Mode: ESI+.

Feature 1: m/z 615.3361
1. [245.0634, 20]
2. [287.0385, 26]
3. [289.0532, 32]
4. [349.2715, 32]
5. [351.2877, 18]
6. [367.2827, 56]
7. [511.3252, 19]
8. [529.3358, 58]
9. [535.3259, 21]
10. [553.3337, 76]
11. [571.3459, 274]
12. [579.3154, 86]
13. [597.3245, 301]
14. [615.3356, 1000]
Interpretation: C29H52NaO12+; most likely C29H52O12 as [M+Na]+. No structure assigned. It comes off at 351 s.
Peaks: 245.0634 C8H14NaO7+; 287.0385 C9H12NaO9+; 289.0532 C9H14NaO9+; 349.2715 C20H38NaO3+; 351.2877 C20H40NaO3+; 367.2827 C20H40NaO4+; 511.3252 C26H48NaO8+; 529.3358 C26H50NaO9+ (loss of C3H2O3); 535.3259 C28H48NaO8+ (loss of CH4O4); 553.3337 C28H50NaO9+ (loss of CH2O3); 571.3459 C28H52NaO10+ (loss of CO2); 597.3245 C29H50NaO11+ (loss of H2O); 615.3356 precursor

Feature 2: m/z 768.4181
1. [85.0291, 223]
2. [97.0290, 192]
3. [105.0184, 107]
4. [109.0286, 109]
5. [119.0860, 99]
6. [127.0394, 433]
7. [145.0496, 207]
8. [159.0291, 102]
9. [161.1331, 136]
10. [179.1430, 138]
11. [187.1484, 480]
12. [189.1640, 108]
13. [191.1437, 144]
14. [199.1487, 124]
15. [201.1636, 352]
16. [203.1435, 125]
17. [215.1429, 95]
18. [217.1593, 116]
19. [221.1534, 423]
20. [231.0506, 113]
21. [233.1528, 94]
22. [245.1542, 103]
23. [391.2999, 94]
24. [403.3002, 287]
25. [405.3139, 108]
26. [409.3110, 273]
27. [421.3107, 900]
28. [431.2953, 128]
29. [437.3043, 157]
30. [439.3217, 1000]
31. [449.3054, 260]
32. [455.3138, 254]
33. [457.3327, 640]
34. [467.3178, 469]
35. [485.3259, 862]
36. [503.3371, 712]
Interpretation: C39H62NO14+; most likely C39H58O14 as [M+NH4]+. No structure assigned. It comes off at 349 s.
Peaks: 85.0291 C4H5O2+; 97.0290 C5H5O2+; 105.0184 C3H5O4+; 109.0286 C6H5O2+; 119.0860 C9H11+; 127.0394 C6H7O3+; 145.0496 C6H9O4+; 159.0291 C6H7O5+; 161.1331 C12H17+; 179.1430 C12H19O+; 187.1484 C14H19+; 189.1640 C14H21+; 191.1437 C13H19O+; 199.1487 C15H19+; 201.1636 C15H21+; 203.1435 C14H19O+; 215.1429 C15H19O+; 217.1593 C15H21O+; 221.1534 C14H21O2+; 231.0506 C9H11O7+; 245.1542 C16H21O2+; 391.2999 C28H39O+; 403.3002 C29H39O+; 409.3110 C28H41O2+; 421.3107 C29H41O2+; 437.3043 C29H41O3+; 439.3217 C29H43O3+; 449.3054 C30H41O3+; 457.3327 C29H45O4+; 467.3178 C30H43O4+; 485.3259 C30H45O5+; 503.3371 C30H47O6+

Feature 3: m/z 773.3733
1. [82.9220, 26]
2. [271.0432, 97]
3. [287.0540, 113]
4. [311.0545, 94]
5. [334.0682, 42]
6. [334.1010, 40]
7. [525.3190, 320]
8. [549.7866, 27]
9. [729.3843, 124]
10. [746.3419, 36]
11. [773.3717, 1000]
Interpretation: C39H58NaO14+; most likely C39H58O14 as [M+Na]+. No structure assigned. It comes off at 349 s.
Peaks: 271.0432 C9H12NaO8+; 287.0540 C13H12NaO6+; 311.0545 C17H11O6+; 334.0682 C16H14O8+•; 525.3190 C30H46NaO6+; 729.3843 C38H58NaO12+ (loss of CO2); 773.3717 precursor

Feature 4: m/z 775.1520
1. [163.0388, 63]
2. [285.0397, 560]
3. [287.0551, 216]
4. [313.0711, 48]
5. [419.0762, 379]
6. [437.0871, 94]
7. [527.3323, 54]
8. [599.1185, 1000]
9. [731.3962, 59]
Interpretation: Tentative composition C38H31O18+. It comes off at 354 s.
Peaks: 163.0388 C9H7O3+; 285.0397 C15H9O6+; 287.0551 C15H11O6+; 313.0711 C17H13O6+; 419.0762 C23H15O8+; 437.0871 C23H17O9+; 599.1185 C32H23O12+

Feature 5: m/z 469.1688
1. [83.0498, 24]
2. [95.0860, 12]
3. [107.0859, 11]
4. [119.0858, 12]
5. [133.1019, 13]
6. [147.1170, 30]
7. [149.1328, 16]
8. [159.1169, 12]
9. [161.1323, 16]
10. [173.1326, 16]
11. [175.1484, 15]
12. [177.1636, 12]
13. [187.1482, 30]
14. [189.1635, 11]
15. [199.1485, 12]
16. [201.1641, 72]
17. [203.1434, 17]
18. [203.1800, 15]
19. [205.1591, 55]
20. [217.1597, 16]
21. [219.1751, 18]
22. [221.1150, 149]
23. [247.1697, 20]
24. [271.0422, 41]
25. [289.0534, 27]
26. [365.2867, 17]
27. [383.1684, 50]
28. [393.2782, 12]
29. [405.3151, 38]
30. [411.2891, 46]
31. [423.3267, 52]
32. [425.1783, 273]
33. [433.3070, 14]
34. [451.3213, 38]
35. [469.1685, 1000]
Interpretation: C20H30NaO11+; most likely C20H30O11 as [M+Na]+. No structure assigned. A better scan would help confirm this. It comes off at 345 s.
Peaks: 83.0498 C5H7O+; 95.0860 C7H11+; 107.0859 C8H11+; 119.0858 C9H11+; 133.1019 C10H13+; 147.1170 C11H15+; 149.1328 C11H17+; 159.1169 C12H15+; 161.1323 C12H17+; 173.1326 C13H17+; 175.1484 C13H19+; 177.1636 C13H21+; 187.1482 C14H19+; 189.1635 C14H21+; 199.1485 C15H19+; 201.1641 C15H21+; 203.1434 C14H19O+; 203.1800 C15H23+; 205.1591 C14H21O+; 217.1597 C15H21O+; 219.1751 C15H23O+; 221.1150 C11H18NaO3+; 247.1697 C16H23O2+; 271.0422 C9H12NaO8+; 289.0534 C9H14NaO9+; 383.1684 C17H28NaO8+ (loss of C3H2O3); 425.1783 C19H30NaO9+ (loss of CO2); 469.1685 precursor

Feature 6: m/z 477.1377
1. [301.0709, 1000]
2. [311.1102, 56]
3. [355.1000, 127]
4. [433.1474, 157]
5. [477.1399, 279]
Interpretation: C21H26NaO11+; most likely C21H26O11 as [M+Na]+. No structure assigned. It comes off at 342 s.
Structure candidates for C21H26O11 [M+Na]+, most likely first: CC(=CCOC(=O)c1ccccc1)COC1OC(COC(=O)CC(=O)O)C(O)C(O)C1O (in silico) 0.14; something else 0.86
Peaks: 301.0709 C16H13O6+; 311.1102 C13H20NaO7+; 355.1000 C14H20NaO9+; 433.1474 C20H26NaO9+ (loss of CO2); 477.1399 precursor

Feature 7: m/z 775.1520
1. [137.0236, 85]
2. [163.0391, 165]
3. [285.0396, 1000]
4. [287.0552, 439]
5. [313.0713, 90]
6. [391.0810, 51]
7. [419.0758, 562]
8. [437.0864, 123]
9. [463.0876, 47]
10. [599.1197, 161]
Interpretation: Tentative composition C38H31O18+. It comes off at 339 s.
Peaks: 137.0236 C7H5O3+; 163.0391 C9H7O3+; 285.0396 C15H9O6+; 287.0552 C15H11O6+; 313.0713 C17H13O6+; 391.0810 C22H15O7+; 419.0758 C23H15O8+; 437.0864 C23H17O9+; 463.0876 C21H19O12+; 599.1197 C32H23O12+

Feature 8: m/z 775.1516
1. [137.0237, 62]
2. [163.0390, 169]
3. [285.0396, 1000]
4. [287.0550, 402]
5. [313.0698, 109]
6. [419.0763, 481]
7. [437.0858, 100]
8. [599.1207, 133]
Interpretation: Tentative composition C38H31O18+. It comes off at 338 s.
Peaks: 137.0237 C7H5O3+; 163.0390 C9H7O3+; 285.0396 C15H9O6+; 287.0550 C15H11O6+; 419.0763 C23H15O8+; 437.0858 C23H17O9+; 599.1207 C32H23O12+

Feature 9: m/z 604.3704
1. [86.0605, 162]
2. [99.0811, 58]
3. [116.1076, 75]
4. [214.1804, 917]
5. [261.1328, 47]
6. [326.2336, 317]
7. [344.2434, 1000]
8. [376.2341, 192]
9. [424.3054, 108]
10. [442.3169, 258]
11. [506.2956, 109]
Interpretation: Neutral losses: C6H10O5 to 442.3169. Tentative formulas, best first: C30H54NO11+ (85% of fragment height). Under C30H54NO11+: fragment formulas: 506.2956 C24H44NO10+, 442.3169 C24H44NO6+, 424.3054 C24H42NO5+, 376.2341 C18H34NO7+, 344.2434 C18H34NO5+, 326.2336 C18H32NO4+, 261.1328 C12H21O6+, 214.1804 C12H24NO2+, 99.0811 C6H11O+. It comes off at 353 s.

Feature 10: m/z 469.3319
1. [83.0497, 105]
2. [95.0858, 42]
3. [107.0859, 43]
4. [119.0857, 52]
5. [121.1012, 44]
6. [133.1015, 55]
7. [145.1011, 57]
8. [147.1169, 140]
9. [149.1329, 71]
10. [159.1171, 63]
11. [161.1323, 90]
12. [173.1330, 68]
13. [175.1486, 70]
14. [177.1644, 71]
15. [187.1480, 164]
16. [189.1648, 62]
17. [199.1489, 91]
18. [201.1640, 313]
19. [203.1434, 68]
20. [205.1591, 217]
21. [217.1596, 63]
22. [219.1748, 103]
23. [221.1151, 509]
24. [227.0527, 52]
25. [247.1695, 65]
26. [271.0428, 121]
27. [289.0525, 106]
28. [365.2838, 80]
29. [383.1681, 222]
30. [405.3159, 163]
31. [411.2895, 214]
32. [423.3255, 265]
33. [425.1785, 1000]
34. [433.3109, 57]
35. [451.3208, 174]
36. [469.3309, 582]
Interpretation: Composition C30H45O4+; not identified further. It comes off at 345 s.

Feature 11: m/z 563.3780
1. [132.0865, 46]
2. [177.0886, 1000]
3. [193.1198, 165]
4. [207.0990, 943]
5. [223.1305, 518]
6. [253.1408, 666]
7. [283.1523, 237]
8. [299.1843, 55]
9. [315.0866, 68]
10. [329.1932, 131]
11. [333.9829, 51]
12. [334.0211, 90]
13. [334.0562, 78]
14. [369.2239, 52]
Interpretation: Tentative formulas, best first: C27H56NaO10+ (73% of fragment height). It comes off at 338 s.

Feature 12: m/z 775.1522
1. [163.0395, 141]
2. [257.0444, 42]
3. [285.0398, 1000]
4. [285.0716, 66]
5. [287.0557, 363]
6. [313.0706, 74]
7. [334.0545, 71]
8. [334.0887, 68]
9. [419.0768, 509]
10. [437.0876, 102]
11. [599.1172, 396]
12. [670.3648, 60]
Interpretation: Tentative composition C38H31O18+. It comes off at 353 s.
Peaks: 163.0395 C9H7O3+; 257.0444 C14H9O5+; 285.0398 C15H9O6+; 287.0557 C15H11O6+; 313.0706 C17H13O6+; 419.0768 C23H15O8+; 437.0876 C23H17O9+; 599.1172 C32H23O12+

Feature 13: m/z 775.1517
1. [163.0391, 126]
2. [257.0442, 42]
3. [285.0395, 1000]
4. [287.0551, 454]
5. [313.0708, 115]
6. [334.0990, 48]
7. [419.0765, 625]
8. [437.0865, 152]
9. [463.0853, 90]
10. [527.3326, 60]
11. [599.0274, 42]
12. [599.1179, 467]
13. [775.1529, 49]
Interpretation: Tentative composition C38H31O18+. It comes off at 346 s.
Peaks: 163.0391 C9H7O3+; 257.0442 C14H9O5+; 285.0395 C15H9O6+; 287.0551 C15H11O6+; 313.0708 C17H13O6+; 419.0765 C23H15O8+; 437.0865 C23H17O9+; 599.1179 C32H23O12+; 775.1529 precursor

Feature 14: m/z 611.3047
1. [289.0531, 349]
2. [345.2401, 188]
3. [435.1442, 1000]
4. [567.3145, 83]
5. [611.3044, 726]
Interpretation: Tentative composition C29H48NaO12+. A better scan would help confirm this. It comes off at 346 s.

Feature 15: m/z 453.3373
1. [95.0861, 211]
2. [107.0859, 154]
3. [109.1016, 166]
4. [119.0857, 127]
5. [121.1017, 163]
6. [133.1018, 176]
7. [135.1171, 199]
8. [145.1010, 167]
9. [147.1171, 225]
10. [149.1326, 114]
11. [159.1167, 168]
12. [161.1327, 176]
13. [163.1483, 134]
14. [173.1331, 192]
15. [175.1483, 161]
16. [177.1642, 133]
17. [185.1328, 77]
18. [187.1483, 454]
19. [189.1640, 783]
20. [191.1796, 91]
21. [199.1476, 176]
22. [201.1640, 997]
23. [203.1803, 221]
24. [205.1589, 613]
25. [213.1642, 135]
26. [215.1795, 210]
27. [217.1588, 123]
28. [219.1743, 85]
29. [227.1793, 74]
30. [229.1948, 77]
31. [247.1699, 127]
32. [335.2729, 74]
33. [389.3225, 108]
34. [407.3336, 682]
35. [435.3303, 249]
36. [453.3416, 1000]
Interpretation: Neutral losses: CH2O2 + H2O to 389.3225. Low-mass fragments fit 173.1331 C13H17+, 163.1483 C12H19+, 161.1327 C12H17+, 159.1167 C12H15+, 149.1326 C11H17+, 147.1171 C11H15+, 145.1010 C11H13+, 135.1171 C10H15+, 133.1018 C10H13+, 121.1017 C9H13+, 119.0857 C9H11+, 109.1016 C8H13+, 107.0859 C8H11+, 95.0861 C7H11+. It comes off at 353 s.

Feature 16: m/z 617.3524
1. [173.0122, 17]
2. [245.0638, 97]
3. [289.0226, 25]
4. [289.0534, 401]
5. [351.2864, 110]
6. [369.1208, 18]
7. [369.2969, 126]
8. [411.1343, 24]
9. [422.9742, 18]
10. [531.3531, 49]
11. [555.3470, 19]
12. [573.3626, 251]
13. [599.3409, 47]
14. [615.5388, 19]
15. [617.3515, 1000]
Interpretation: C29H54NaO12+; most likely C29H54O12 as [M+Na]+. No structure assigned. It comes off at 339 s.
Peaks: 245.0638 C8H14NaO7+; 289.0534 C9H14NaO9+; 351.2864 C20H40NaO3+; 369.2969 C20H42NaO4+; 573.3626 C28H54NaO10+ (loss of CO2); 599.3409 C29H52NaO11+ (loss of H2O); 617.3515 precursor

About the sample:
Species: Monarda punctata
MS platform: Orbitrap Fusion
Study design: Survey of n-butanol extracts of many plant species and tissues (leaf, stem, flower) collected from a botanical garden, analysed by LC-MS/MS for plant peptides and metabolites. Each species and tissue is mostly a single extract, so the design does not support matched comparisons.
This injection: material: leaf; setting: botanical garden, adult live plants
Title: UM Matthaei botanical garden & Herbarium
Tags: Plant peptides
